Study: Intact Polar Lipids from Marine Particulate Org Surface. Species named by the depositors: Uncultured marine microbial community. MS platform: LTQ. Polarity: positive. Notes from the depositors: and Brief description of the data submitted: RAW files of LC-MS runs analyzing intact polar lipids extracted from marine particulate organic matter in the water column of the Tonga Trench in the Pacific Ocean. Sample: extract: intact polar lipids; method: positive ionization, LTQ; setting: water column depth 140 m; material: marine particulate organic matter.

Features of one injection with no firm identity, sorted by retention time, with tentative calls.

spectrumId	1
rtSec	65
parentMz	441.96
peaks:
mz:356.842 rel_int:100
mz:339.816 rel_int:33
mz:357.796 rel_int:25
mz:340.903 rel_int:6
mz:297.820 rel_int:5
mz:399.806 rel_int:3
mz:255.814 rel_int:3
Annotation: Reads as inorganic or metal-containing ion. Estimated probability 0.65.

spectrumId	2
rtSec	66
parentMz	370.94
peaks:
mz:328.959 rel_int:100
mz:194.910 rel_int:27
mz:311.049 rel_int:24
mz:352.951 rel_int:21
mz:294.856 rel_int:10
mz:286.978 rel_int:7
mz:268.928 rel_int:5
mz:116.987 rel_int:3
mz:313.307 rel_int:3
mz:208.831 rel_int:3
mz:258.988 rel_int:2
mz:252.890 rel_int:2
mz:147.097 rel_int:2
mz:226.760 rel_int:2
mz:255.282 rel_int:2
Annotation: Reads as inorganic or metal-containing ion. Estimated probability 0.65.

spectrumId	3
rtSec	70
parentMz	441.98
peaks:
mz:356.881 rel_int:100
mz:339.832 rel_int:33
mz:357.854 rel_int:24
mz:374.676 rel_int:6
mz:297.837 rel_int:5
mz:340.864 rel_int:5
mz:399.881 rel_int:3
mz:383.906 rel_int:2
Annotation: Reads as inorganic or metal-containing ion. Estimated probability 0.65.

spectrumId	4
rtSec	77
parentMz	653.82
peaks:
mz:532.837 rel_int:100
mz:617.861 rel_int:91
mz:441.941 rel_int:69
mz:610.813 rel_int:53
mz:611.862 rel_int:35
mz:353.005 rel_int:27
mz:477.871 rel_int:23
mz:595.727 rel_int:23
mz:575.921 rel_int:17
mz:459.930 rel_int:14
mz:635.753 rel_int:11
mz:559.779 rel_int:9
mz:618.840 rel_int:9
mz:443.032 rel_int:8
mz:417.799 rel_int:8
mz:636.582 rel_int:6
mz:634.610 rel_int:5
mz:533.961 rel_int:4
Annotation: Reads as inorganic or metal-containing ion. Estimated probability 0.65.

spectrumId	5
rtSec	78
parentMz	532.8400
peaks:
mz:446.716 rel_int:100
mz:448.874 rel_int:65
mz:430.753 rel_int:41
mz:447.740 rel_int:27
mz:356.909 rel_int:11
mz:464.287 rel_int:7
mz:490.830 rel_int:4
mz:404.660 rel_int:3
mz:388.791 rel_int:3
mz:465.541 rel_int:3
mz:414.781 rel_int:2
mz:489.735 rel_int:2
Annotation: Reads as inorganic or metal-containing ion. Estimated probability 0.65.

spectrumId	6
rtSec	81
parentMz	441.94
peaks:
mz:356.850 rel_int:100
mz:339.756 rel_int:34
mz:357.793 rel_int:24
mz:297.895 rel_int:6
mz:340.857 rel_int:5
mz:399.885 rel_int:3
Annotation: Reads as inorganic or metal-containing ion. Estimated probability 0.65.

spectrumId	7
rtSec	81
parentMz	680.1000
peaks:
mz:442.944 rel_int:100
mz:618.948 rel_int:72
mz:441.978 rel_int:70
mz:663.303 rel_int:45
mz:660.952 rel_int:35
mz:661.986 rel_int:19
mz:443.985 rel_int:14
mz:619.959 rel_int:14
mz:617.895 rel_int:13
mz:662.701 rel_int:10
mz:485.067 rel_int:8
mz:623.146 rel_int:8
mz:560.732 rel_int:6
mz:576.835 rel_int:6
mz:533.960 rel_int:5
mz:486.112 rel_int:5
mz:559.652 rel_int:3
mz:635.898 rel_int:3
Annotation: Reads as inorganic or metal-containing ion. Estimated probability 0.65.

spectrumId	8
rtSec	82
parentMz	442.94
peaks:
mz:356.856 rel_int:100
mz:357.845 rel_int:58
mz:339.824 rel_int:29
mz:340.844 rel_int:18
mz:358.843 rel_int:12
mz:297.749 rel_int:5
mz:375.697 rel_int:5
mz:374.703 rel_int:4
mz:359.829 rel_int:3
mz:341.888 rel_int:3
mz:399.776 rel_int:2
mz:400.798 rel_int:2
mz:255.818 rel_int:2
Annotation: Reads as inorganic or metal-containing ion. Estimated probability 0.65.
